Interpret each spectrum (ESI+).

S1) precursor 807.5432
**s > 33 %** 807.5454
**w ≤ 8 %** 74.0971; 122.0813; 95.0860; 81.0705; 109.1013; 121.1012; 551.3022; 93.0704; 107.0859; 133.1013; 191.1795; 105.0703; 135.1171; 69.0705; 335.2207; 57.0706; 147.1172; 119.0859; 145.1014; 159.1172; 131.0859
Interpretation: Small ions: 131.0859 C10H11+, 122.0813 C4H12NO3+, 119.0859 C9H11+, 109.1013 C8H13+, 107.0859 C8H11+, 105.0703 C8H9+, 95.0860 C7H11+, 93.0704 C7H9+. Formula: undetermined. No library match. Elutes at 10.2 min.

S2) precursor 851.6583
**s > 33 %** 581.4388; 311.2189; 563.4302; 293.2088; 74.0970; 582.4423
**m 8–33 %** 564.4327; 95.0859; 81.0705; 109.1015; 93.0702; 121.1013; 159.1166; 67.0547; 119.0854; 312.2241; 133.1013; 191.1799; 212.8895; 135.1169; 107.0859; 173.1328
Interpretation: Small ions: 173.1328 C13H17+, 119.0854 C9H11+, 109.1015 C8H13+, 107.0859 C8H11+, 95.0859 C7H11+, 93.0702 C7H9+, 67.0547 C5H7+. Formula: undetermined. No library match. Elutes at 10.2 min.

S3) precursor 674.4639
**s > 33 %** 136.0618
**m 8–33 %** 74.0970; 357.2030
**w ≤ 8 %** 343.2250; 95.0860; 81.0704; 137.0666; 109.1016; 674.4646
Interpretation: Small ions: 136.0618 C5H6N5+, 95.0860 C7H11+. Often a marker: 136.0618 (protonated adenine); isomers are possible. Formula: undetermined. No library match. Elutes at 10.3 min.

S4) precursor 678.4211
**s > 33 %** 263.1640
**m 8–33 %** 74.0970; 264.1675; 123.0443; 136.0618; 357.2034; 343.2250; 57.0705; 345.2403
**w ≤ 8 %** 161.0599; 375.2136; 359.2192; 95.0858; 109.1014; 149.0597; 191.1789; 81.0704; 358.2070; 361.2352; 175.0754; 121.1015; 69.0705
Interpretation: Best ion formula, uncertain: C37H60NO10+. A better scan would help confirm this. Estimated probability 0.77. Elutes at 10.3 min.
Annotated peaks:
  358.2070 = C14H32NO9+
  263.1640 = C16H23O3+
  191.1789 = C14H23+
  175.0754 = C11H11O2+
  161.0599 = C10H9O2+
  149.0597 = C9H9O2+
  123.0443 = C7H7O2+
  109.1014 = C8H13+
  95.0858 = C7H11+
  81.0704 = C6H9+
  69.0705 = C5H9+
  57.0705 = C4H9+

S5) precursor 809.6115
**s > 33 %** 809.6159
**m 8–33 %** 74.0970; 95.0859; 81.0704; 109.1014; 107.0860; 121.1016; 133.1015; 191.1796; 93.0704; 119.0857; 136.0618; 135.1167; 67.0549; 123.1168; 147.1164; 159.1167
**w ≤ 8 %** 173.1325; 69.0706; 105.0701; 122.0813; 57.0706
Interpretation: Small ions: 173.1325 C13H17+, 136.0618 C5H6N5+, 122.0813 C4H12NO3+, 119.0857 C9H11+, 109.1014 C8H13+, 107.0860 C8H11+, 105.0701 C8H9+, 95.0859 C7H11+, 93.0704 C7H9+, 81.0704 C6H9+. Often a marker: 136.0618 (protonated adenine); isomers are possible. Formula: undetermined. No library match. Elutes at 10.1 min.

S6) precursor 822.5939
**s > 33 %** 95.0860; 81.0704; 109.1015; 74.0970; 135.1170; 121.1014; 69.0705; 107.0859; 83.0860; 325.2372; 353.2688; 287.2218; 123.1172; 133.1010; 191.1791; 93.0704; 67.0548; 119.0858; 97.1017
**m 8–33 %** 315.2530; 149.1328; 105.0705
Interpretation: Small ions: 149.1328 C11H17+, 119.0858 C9H11+, 109.1015 C8H13+, 107.0859 C8H11+, 97.1017 C7H13+, 95.0860 C7H11+, 93.0704 C7H9+, 83.0860 C6H11+, 81.0704 C6H9+, 67.0548 C5H7+. Formula: undetermined. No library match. Elutes at 10.1 min.

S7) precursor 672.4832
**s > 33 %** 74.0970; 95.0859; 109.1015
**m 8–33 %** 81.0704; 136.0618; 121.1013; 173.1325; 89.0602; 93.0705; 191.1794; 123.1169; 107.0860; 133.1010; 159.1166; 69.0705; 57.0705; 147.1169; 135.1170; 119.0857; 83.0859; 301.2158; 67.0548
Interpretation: Best ion formula, uncertain: C40H66NO7+. Estimated probability 0.58. Elutes at 10.2 min.
Annotated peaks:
  301.2158 = C20H29O2+
  191.1794 = C14H23+
  173.1325 = C13H17+
  119.0857 = C9H11+
  109.1015 = C8H13+
  107.0860 = C8H11+
  95.0859 = C7H11+
  93.0705 = C7H9+
  83.0859 = C6H11+
  81.0704 = C6H9+
  74.0970 = C4H12N+
  69.0705 = C5H9+
  67.0548 = C5H7+
  57.0705 = C4H9+
Candidates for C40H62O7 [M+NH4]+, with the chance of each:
  0.07 CC=C(C)C(=O)OC1C(OC(=O)C(C)CC)C2(C=O)C(O)CC3(C)C(=CCC4C5(C)CCC(O)C(C)(C)C5CCC43C)C2CC1(C)C
  0.04 CC=C(C)C(=O)OC1C(OC(=O)C(C)=CC)C2(CO)C(O)CC3(C)C(=CCC4C5(C)CCC(O)C(C)(C)C5CCC43C)C2CC1(C)C
  0.03 CC=CC(=O)OC1C(OC(=O)C(C)=CC)C2(CO)C(O)CC3(C)C(=CCC4C5(C)CCC(C)C(C)(CO)C5CCC43C)C2CC1(C)C
  0.86 not listed

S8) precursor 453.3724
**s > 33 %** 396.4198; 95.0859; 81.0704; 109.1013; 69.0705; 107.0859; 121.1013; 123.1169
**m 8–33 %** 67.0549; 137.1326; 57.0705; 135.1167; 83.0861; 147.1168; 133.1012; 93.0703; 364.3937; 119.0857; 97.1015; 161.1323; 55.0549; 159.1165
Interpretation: Best ion formula, uncertain: C31H49O2+. This ion alone may not settle the call. Estimated probability 0.80. Elutes at 10.1 min.
Annotated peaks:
  161.1323 = C12H17+
  137.1326 = C10H17+
  119.0857 = C9H11+
  109.1013 = C8H13+
  107.0859 = C8H11+
  97.1015 = C7H13+
  95.0859 = C7H11+
  93.0703 = C7H9+
  83.0861 = C6H11+
  81.0704 = C6H9+
  69.0705 = C5H9+
  67.0549 = C5H7+
  57.0705 = C4H9+
  55.0549 = C4H7+

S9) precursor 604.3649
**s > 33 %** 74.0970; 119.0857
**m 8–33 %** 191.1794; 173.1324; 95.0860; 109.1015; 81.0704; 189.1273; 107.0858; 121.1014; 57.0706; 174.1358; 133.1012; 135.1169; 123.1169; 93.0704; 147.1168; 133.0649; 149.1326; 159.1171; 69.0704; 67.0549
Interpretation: Small ions: 173.1324 C13H17+, 149.1326 C11H17+, 119.0857 C9H11+, 109.1015 C8H13+, 107.0858 C8H11+, 95.0860 C7H11+, 93.0704 C7H9+, 81.0704 C6H9+, 69.0704 C5H9+. Formula: undetermined. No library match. Elutes at 10.2 min.

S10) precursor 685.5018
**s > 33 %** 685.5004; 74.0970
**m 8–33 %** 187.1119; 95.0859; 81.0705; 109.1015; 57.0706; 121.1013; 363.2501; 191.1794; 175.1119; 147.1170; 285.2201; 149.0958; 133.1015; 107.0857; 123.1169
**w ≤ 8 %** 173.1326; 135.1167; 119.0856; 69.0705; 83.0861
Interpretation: Small ions: 173.1326 C13H17+, 149.0958 C10H13O+, 119.0856 C9H11+, 109.1015 C8H13+, 107.0857 C8H11+, 95.0859 C7H11+. Formula: undetermined. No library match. Elutes at 10.1 min.

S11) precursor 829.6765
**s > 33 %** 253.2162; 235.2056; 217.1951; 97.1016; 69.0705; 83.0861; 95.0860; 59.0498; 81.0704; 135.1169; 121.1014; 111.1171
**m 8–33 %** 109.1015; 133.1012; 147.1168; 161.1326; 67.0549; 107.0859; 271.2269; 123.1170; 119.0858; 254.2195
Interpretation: Small ions: 161.1326 C12H17+, 119.0858 C9H11+, 111.1171 C8H15+, 109.1015 C8H13+, 107.0859 C8H11+, 97.1016 C7H13+, 95.0860 C7H11+, 83.0861 C6H11+, 81.0704 C6H9+. Formula: undetermined. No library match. Elutes at 10.2 min.

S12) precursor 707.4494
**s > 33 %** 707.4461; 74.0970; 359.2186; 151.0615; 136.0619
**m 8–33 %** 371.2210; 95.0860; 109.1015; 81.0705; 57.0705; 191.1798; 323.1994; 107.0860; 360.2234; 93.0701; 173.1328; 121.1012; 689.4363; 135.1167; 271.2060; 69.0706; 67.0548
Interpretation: Small ions: 173.1328 C13H17+, 151.0615 C6H7N4O+, 136.0619 C5H6N5+, 109.1015 C8H13+, 107.0860 C8H11+, 95.0860 C7H11+, 93.0701 C7H9+. Often a marker: 136.0619 (protonated adenine); isomers are possible. Formula: undetermined. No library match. Elutes at 10.2 min.

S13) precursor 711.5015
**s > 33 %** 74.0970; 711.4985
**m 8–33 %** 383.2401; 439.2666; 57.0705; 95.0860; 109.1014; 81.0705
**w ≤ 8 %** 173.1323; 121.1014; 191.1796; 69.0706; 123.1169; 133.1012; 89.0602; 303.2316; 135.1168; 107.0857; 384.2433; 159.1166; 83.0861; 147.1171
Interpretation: Small ions: 173.1323 C13H17+, 109.1014 C8H13+, 107.0857 C8H11+, 95.0860 C7H11+, 89.0602 C4H9O2+. Formula: undetermined. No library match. Elutes at 10.2 min.

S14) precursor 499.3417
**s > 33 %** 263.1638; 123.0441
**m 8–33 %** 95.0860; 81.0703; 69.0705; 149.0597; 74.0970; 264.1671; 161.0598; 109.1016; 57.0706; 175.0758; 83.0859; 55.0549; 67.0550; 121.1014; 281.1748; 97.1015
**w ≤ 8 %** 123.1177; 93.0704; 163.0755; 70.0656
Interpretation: Best ion formula, uncertain: C31H47O5+. Estimated probability 0.87. Elutes at 10.3 min.
Annotated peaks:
  281.1748 = C16H25O4+
  263.1638 = C16H23O3+
  175.0758 = C11H11O2+
  163.0755 = C10H11O2+
  161.0598 = C10H9O2+
  149.0597 = C9H9O2+
  123.0441 = C7H7O2+
  109.1016 = C8H13+
  97.1015 = C7H13+
  95.0860 = C7H11+
  93.0704 = C7H9+
  83.0859 = C6H11+
  81.0703 = C6H9+
  69.0705 = C5H9+
  67.0550 = C5H7+
  57.0706 = C4H9+
  55.0549 = C4H7+

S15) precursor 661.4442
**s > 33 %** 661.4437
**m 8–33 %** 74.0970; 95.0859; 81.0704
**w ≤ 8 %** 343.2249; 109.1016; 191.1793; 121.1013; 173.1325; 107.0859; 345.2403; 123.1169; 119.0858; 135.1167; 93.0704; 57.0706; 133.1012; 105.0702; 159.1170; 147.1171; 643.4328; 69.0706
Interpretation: Best ion formula, uncertain: C42H61O6+. This ion alone may not settle the call. Estimated probability 0.64. Elutes at 10.1 min.
Annotated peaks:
  661.4437 = C42H61O6+ precursor
  191.1793 = C14H23+
  173.1325 = C13H17+
  119.0858 = C9H11+
  109.1016 = C8H13+
  107.0859 = C8H11+
  105.0702 = C8H9+
  95.0859 = C7H11+
  93.0704 = C7H9+
  81.0704 = C6H9+
  69.0706 = C5H9+
  57.0706 = C4H9+

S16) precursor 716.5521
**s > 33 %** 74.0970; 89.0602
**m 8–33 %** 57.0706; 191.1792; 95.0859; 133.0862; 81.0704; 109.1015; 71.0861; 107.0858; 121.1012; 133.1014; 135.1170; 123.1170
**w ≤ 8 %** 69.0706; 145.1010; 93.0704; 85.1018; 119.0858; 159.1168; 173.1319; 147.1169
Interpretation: Best ion formula, uncertain: C36H78NO12+. Estimated probability 0.58. Elutes at 10.1 min.
Annotated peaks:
  191.1792 = C14H23+
  173.1319 = C13H17+
  119.0858 = C9H11+
  109.1015 = C8H13+
  107.0858 = C8H11+
  95.0859 = C7H11+
  93.0704 = C7H9+
  89.0602 = C4H9O2+
  85.1018 = C6H13+
  81.0704 = C6H9+
  71.0861 = C5H11+
  69.0706 = C5H9+
  57.0706 = C4H9+

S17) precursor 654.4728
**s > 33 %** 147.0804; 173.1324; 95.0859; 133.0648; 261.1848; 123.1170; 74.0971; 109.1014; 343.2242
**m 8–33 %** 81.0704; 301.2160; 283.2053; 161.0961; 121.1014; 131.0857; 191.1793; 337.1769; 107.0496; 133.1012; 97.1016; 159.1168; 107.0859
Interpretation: Best ion formula, uncertain: C40H64NO6+. Estimated probability 0.60. Elutes at 10.0 min.
Annotated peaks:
  301.2160 = C20H29O2+
  283.2053 = C20H27O+
  261.1848 = C17H25O2+
  191.1793 = C14H23+
  173.1324 = C13H17+
  161.0961 = C11H13O+
  147.0804 = C10H11O+
  133.0648 = C9H9O+
  131.0857 = C10H11+
  109.1014 = C8H13+
  107.0859 = C8H11+
  107.0496 = C7H7O+
  97.1016 = C7H13+
  95.0859 = C7H11+
  81.0704 = C6H9+
  74.0971 = C4H12N+

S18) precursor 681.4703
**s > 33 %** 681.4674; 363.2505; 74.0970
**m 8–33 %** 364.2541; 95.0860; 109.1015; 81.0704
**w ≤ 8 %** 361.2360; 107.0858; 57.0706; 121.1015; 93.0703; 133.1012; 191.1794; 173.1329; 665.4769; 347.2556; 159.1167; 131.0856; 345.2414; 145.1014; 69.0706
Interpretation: Small ions: 173.1329 C13H17+, 131.0856 C10H11+, 109.1015 C8H13+, 107.0858 C8H11+, 95.0860 C7H11+, 93.0703 C7H9+, 81.0704 C6H9+. Formula: undetermined. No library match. Elutes at 10.0 min.

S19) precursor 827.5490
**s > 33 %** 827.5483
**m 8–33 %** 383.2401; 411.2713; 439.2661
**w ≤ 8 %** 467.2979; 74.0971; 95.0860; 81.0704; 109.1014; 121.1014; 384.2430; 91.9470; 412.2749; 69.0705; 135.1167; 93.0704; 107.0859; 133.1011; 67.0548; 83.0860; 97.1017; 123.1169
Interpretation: Small ions: 109.1014 C8H13+, 107.0859 C8H11+, 97.1017 C7H13+, 95.0860 C7H11+, 93.0704 C7H9+, 83.0860 C6H11+, 81.0704 C6H9+. Formula: undetermined. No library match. Elutes at 10.1 min.

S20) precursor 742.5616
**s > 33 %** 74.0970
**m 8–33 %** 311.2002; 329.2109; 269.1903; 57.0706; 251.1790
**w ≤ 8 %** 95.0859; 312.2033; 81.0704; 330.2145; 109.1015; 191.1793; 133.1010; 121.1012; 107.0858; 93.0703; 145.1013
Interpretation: Small ions: 109.1015 C8H13+, 95.0859 C7H11+, 81.0704 C6H9+, 74.0970 C4H12N+. Formula: undetermined. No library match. Elutes at 10.0 min.

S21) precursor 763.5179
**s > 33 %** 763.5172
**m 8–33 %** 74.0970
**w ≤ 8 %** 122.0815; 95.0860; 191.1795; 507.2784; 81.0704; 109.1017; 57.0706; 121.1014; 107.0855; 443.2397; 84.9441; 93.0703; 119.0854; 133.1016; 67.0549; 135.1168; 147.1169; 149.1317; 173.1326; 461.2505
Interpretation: Composition C38H76NaO13+; not identified further. This ion alone may not settle the call. Estimated probability 0.94. Elutes at 10.3 min.
Annotated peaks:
  763.5172 = C38H76NaO13+ precursor
  507.2784 = C22H44NaO11+
  191.1795 = C14H23+
  173.1326 = C13H17+
  149.1317 = C11H17+
  119.0854 = C9H11+
  109.1017 = C8H13+
  107.0855 = C8H11+
  95.0860 = C7H11+
  93.0703 = C7H9+
  81.0704 = C6H9+
  67.0549 = C5H7+
  57.0706 = C4H9+

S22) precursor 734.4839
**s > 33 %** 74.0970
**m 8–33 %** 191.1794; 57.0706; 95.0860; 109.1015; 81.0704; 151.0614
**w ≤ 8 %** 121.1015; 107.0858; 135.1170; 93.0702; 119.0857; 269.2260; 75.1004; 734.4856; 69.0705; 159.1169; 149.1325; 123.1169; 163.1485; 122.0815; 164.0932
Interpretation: Small ions: 151.0614 C6H7N4O+, 119.0857 C9H11+, 109.1015 C8H13+, 107.0858 C8H11+, 95.0860 C7H11+, 93.0702 C7H9+, 81.0704 C6H9+. Formula: undetermined. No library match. Elutes at 10.3 min.

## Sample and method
Source given for the study: environmental samples
Acquired on: Q Exactive HF
Preparation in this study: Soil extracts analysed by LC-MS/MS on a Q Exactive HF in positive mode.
Method: positive mode LC-MS/MS, Q Exactive HF
Material: forest soil
Setting: forest
Title: Tuebingen Forest Soil Meta-Metabolome
